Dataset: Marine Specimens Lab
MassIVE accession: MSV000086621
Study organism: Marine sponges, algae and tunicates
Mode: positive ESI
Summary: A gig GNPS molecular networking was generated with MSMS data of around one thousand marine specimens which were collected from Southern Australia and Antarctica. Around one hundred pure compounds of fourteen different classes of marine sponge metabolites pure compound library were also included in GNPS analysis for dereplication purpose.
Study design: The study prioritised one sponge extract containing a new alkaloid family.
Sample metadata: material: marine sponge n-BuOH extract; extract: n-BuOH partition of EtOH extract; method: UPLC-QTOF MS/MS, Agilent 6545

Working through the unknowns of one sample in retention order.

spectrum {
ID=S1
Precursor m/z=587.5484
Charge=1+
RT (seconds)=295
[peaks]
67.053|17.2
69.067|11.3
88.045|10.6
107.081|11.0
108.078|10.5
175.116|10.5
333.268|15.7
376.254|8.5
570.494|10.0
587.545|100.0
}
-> Composition C36H72N2NaO2+; not identified further. Another ion of the same compound would help confirm this.

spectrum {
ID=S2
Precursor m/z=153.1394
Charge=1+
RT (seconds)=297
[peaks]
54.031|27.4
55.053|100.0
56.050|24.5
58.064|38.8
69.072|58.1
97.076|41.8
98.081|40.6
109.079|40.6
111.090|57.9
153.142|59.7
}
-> Fragments with one fitting formula: 97.076 C5H9N2+, 58.064 C3H8N+, 56.050 C3H6N+.

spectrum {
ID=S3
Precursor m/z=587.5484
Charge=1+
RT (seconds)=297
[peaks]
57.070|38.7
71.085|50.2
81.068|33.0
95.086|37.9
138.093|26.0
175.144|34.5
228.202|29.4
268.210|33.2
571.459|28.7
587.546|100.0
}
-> Composition C36H72N2NaO2+; not identified further. Another ion of the same compound would help confirm this.

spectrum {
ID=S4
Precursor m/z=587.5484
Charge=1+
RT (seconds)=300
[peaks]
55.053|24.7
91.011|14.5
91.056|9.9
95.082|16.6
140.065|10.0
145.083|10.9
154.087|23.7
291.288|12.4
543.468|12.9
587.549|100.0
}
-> Composition C36H72N2NaO2+; not identified further. Another ion of the same compound would help confirm this.

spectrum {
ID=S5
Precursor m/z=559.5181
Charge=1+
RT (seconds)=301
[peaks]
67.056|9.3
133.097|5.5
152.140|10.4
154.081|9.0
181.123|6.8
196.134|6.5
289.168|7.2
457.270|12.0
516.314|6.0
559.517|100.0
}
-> No confident match or formula.

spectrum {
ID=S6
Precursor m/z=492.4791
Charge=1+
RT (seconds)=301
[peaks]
57.069|25.2 C4H9+
60.044|10.2 C2H6NO+
67.053|14.4 C5H7+
81.070|8.6 C6H9+
82.064|24.3 C5H8N+
83.083|9.5
85.101|10.0 C6H13+
252.267|11.4 C17H34N+
264.267|100.0 C18H34N+
265.269|23.4
}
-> A weak lead: Cer 32:1;O2, C32H63NO3, [M+H-H2O]+. Estimated probability 0.58.

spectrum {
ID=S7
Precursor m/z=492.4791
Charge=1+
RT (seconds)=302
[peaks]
56.048|21.1 C3H6N+
69.070|12.5 C5H9+
70.064|14.6 C4H8N+
82.067|11.9
85.098|15.5
86.056|10.3
93.069|18.1 C7H9+
252.270|12.3 C17H34N+
264.267|100.0 C18H34N+
282.277|18.3 C18H36NO+
}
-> A weak lead: Cer 32:1;O2, C32H63NO3, [M+H-H2O]+. Estimated probability 0.66.

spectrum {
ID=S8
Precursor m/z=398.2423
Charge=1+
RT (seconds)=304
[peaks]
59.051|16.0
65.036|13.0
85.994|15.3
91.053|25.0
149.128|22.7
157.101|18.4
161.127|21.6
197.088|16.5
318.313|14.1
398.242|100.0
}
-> Fragments with one fitting formula: 157.101 C12H13+, 149.128 C6H17N2O2+, 59.051 C3H7O+.

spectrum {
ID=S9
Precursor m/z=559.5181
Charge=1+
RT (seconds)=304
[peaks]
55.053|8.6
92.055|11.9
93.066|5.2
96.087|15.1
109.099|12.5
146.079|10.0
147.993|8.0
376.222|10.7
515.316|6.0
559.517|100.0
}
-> Tentative composition C36H67N2O2+. Another ion of the same compound would help confirm this.

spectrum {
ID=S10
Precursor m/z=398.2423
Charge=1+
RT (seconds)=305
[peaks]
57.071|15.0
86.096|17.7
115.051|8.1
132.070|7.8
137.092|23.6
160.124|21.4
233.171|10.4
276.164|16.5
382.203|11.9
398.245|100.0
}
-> Fragments with one fitting formula: 86.096 C5H12N+, 57.071 C4H9+. Often a marker: 86.096 (leucine or isoleucine immonium); isomers are possible. Tentative formulas, best first: C23H32N3O3+, score 0.32.

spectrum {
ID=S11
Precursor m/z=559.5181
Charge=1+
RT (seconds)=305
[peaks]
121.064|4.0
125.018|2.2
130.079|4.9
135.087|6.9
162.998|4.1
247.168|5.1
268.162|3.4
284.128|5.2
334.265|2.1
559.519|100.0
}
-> Tentative composition C36H67N2O2+. Another ion of the same compound would help confirm this.

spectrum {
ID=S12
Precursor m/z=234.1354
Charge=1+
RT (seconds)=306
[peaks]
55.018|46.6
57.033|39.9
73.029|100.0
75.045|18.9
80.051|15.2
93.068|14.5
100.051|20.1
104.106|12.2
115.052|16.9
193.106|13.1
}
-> Fragments with one fitting formula: 104.106 C5H14NO+, 75.045 C3H7O2+, 73.029 C3H5O2+, 57.033 C3H5O+, 55.018 C3H3O+.

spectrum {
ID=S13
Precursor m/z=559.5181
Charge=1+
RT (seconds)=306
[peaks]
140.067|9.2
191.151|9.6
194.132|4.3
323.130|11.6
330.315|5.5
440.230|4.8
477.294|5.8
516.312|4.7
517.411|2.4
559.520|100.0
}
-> Tentative composition C36H67N2O2+. Another ion of the same compound would help confirm this.

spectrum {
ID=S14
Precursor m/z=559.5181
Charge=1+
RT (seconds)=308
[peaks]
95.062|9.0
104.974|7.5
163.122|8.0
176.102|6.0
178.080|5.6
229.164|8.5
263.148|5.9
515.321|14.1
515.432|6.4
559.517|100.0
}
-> Tentative composition C36H67N2O2+. Another ion of the same compound would help confirm this.

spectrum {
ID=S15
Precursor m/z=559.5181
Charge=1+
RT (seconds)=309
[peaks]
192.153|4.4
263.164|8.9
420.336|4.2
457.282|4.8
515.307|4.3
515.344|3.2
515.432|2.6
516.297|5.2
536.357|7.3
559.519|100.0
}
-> Composition C34H68N2NaO2+; not identified further. Another ion of the same compound would help confirm this.

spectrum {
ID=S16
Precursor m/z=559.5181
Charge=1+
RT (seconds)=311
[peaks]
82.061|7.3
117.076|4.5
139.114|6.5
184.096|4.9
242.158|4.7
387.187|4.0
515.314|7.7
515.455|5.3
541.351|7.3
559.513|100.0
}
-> Tentative composition C36H67N2O2+. Another ion of the same compound would help confirm this.

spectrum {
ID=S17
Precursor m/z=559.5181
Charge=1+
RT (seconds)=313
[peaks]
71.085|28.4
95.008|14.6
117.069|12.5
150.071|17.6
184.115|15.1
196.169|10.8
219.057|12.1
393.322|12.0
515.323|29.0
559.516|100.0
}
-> Tentative composition C36H67N2O2+. Another ion of the same compound would help confirm this.

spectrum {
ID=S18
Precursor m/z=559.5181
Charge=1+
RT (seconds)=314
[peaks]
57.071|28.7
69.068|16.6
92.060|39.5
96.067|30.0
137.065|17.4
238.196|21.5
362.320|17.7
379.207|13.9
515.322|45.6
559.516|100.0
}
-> Composition C34H68N2NaO2+; not identified further. Another ion of the same compound would help confirm this.

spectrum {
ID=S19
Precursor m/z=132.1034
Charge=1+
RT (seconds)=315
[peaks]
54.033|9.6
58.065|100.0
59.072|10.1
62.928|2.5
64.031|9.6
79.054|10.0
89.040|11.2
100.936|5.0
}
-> Fragments with one fitting formula: 58.065 C3H8N+.

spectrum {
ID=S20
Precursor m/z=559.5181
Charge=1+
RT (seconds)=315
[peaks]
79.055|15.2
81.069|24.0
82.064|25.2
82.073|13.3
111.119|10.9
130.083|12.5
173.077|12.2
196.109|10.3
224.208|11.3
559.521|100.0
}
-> Fragments with one fitting formula: 79.055 C6H7+.

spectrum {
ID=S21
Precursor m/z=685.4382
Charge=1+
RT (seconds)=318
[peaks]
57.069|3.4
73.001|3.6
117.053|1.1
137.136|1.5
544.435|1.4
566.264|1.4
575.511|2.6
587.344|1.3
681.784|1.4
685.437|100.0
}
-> Tentative composition C42H63NaO4P+. Another ion of the same compound would help confirm this.

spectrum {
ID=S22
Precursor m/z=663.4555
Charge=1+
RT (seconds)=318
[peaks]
57.070|15.6 C4H9+ from *C(C)(C)C
327.073|6.8
383.142|18.3 C22H24O4P+
439.203|37.6 C26H32O4P+
440.204|13.7
495.265|100.0 C30H40O4P+
496.267|36.8
497.266|7.4
551.325|15.3 C34H48O4P+
552.333|8.0
}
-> [M+H]+ of C42H63O4P, probably Tris(2,4-di-tert-butylphenyl)phosphate, CC(C)(C)c1ccc(OP(=O)(Oc2ccc(C(C)(C)C)cc2C(C)(C)C)Oc2ccc(C(C)(C)C)cc2C(C)(C)C)c(C(C)(C)C)c1. Class: Organic phosphoric acids and derivatives. Estimated probability 0.82.
Possible structures for C42H63O4P [M+H]+ (probability): Tris(2,4-di-tert-butylphenyl)phosphate, CC(C)(C)c1ccc(OP(=O)(Oc2ccc(C(C)(C)C)cc2C(C)(C)C)Oc2ccc(C(C)(C)C)cc2C(C)(C)C)c(C(C)(C)C)c1 (82%) | not listed (18%)

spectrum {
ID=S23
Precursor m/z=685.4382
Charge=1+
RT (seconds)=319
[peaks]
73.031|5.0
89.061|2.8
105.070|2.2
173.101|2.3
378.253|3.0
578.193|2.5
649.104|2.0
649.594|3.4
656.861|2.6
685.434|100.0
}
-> Tentative composition C42H63NaO4P+. Another ion of the same compound would help confirm this.

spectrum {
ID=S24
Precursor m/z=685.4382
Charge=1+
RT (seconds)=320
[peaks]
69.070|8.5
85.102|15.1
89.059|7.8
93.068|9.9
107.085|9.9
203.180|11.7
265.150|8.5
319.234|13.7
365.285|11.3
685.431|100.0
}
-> Tentative composition C42H63NaO4P+. Another ion of the same compound would help confirm this.

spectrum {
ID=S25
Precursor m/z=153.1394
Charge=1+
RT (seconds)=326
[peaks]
55.040|26.2
55.054|42.4 C4H7+ loss of C5H10N2
56.048|33.2 C3H6N+ loss of C6H11N
58.066|31.3 C3H8N+ loss of C6H9N
69.068|67.6
96.079|100.0
97.072|37.9
111.093|77.9 C6H11N2+ loss of C3H6
125.107|56.7 C7H13N2+ loss of C2H4
153.137|80.2 precursor
}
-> Composition C9H17N2+; not identified further. Estimated probability 0.92.

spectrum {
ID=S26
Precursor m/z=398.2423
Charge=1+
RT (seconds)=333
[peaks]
55.053|12.8 C4H7+
69.068|23.6
91.054|30.4 C7H7+
119.083|23.9
132.080|23.3 C9H10N+
263.152|4.0
314.186|4.0 C18H24N3O2+ loss of C5H8O
357.193|12.7
398.242|100.0 precursor
}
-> Tentative composition C23H32N3O3+. A better scan would help confirm this. Estimated probability 0.76.

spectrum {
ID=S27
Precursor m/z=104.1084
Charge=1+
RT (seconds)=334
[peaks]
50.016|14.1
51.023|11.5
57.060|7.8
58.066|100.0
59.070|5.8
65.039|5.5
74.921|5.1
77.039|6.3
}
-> Fragments with one fitting formula: 58.066 C3H8N+.

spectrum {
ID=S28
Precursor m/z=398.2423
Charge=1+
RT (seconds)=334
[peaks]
55.059|15.5
72.080|21.2 C4H10N+
81.069|35.4 C6H9+
106.034|15.2
113.025|30.8
135.081|21.5 C9H11O+
144.091|18.9
224.234|12.7
259.089|14.3
398.241|100.0 precursor
}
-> Tentative composition C23H32N3O3+. A better scan would help confirm this. Estimated probability 0.78.

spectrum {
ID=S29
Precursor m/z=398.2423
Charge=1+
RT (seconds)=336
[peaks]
57.070|11.7 C4H9+
62.980|13.4
67.053|12.6 C5H7+
72.079|14.3 C4H10N+
81.070|27.8 C6H9+
129.988|15.0
131.086|16.7 C10H11+
310.312|17.3
313.194|10.1
398.241|100.0 precursor
}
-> Tentative composition C23H32N3O3+. A better scan would help confirm this. Estimated probability 0.78.

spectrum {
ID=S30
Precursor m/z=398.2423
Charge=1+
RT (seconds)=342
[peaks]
107.086|12.1 C8H11+
148.082|7.3
214.121|2.8 C14H16NO+
313.177|6.3 C20H25O3+ loss of C3H7N3
382.205|12.1
398.240|100.0 precursor
}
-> Tentative composition C23H32N3O3+. A better scan would help confirm this. Estimated probability 0.78.

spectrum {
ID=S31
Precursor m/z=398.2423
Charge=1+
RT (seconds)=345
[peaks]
67.052|10.7
69.043|23.9 C3H5N2+
85.999|29.0
95.082|16.4
101.894|3.8
147.115|4.7
157.099|11.3
313.171|11.0 C22H21N2+ loss of CH11NO3
382.205|15.4
398.242|100.0 precursor
}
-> Tentative composition C23H32N3O3+. A better scan would help confirm this. Estimated probability 0.77.

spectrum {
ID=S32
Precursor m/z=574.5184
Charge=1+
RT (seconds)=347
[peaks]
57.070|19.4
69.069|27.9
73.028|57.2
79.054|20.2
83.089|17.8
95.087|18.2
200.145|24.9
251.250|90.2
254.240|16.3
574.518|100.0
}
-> Fragments with one fitting formula: 95.087 C7H11+, 73.028 C3H5O2+, 69.069 C5H9+, 57.070 C4H9+.

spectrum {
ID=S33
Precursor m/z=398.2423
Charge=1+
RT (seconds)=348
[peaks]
81.033|18.2 C5H5O+
91.054|13.7 C7H7+
108.083|8.7
146.096|14.6 C10H12N+
187.145|10.2 C9H19N2O2+
216.170|6.8 C10H22N3O2+
311.180|17.0
354.110|9.5
382.217|11.1
398.241|100.0 precursor
}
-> Tentative composition C23H32N3O3+. A better scan would help confirm this. Estimated probability 0.74.

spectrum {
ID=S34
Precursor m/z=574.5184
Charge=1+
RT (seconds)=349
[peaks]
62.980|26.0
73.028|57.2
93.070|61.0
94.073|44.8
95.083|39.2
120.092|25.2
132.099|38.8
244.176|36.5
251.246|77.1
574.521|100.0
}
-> Fragments with one fitting formula: 93.070 C7H9+, 73.028 C3H5O2+.
